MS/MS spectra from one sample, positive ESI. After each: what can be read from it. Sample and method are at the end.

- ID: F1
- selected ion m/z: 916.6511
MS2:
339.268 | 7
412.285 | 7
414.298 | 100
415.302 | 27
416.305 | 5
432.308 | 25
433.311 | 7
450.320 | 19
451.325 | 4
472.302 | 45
Ion formula probably C52H90N3O10+. This ion alone may not settle the call. Observed at 310 s.

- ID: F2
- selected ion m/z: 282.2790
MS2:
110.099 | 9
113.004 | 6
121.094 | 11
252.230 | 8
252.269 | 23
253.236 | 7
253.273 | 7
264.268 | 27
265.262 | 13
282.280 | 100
The ion is C18H36NO+. Observed at 324 s.

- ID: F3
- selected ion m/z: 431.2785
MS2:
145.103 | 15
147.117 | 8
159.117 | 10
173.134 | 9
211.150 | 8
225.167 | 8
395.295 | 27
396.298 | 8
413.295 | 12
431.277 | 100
Ion formula probably C26H39O5+. Observed at 334 s.
Peak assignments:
  431.277 = precursor
  225.167 = C17H21+
  211.150 = C16H19+
  173.134 = C13H17+
  159.117 = C12H15+
  147.117 = C11H15+
  145.103 = C11H13+

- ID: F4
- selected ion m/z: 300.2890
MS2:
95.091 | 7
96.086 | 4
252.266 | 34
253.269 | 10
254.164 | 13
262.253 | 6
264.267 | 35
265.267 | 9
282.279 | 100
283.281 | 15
C18H38NO2+; most likely C18H37NO2 as [M+H]+. No structure assigned. This scan alone may not settle the call. Observed at 324 s.
Peak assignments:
  282.279 = C18H36NO+ loss of H2O
  264.267 = C18H34N+ loss of 2 H2O

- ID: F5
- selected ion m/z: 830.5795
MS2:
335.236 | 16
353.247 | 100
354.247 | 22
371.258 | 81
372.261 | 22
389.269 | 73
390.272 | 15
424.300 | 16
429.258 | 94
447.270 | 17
Tentatively 3-Dehydrocholic acid, CC(CCC(=O)O)C1CCC2C3C(O)CC4CC(=O)CCC4(C)C3CC(O)C12C or a related isomer (C24H38O5, [2M+NH4]+). This ion alone may not settle the call. Observed at 293 s.
Peak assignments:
  447.270 = C33H35O+
  429.258 = C33H33+
  424.300 = C31H38N+
  389.269 = C24H37O4+
  371.258 = C24H35O3+
  353.247 = C24H33O2+
  335.236 = C24H31O+

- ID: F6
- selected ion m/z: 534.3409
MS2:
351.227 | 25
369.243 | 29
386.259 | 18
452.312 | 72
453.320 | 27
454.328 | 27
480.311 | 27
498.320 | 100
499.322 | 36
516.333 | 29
Ion formula probably C27H52NO7S+. This scan alone may not settle the call. Observed at 333 s.
Peak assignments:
  516.333 = C27H50NO6S+ loss of H2O
  480.311 = C27H46NO4S+ loss of 3 H2O
  453.320 = C26H45O6+ loss of CH7NOS
  386.259 = C20H36NO6+

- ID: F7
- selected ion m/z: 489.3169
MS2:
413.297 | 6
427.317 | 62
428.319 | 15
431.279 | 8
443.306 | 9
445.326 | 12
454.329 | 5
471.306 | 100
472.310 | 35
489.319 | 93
C27H46NaO6+; most likely C27H46O6 as [M+Na]+. No structure assigned. Likely class: Steroids and steroid derivatives. Observed at 315 s.
Peak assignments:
  489.319 = precursor
  471.306 = C27H44NaO5+ loss of H2O
  445.326 = C26H46NaO4+ loss of CO2
  427.317 = C26H44NaO3+ loss of CH2O3
Structure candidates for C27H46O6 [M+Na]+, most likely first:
  CC(CCC(O)C(C)C(=O)O)C1CCC2C3C(O)CC4CC(O)CCC4(C)C3CC(O)C12C (0.07)
  CC(CCCC(C)(O)C(=O)O)C1CCC2C3C(O)CC4CC(O)CCC4(C)C3CC(O)C12C (0.05)
  none of these (0.88)

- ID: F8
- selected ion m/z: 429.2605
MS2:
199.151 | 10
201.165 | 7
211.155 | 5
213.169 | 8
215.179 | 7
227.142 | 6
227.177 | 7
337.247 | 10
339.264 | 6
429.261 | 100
Ion formula probably C24H38NaO5+. This scan alone may not settle the call. Observed at 288 s.
Peak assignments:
  429.261 = precursor
  339.264 = C22H36NaO+ loss of C2H2O4
  337.247 = C22H34NaO+ loss of C2H4O4
  201.165 = C15H21+
  199.151 = C15H19+

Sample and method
Source given for the study: animalia
Instrument: maXis
Preparation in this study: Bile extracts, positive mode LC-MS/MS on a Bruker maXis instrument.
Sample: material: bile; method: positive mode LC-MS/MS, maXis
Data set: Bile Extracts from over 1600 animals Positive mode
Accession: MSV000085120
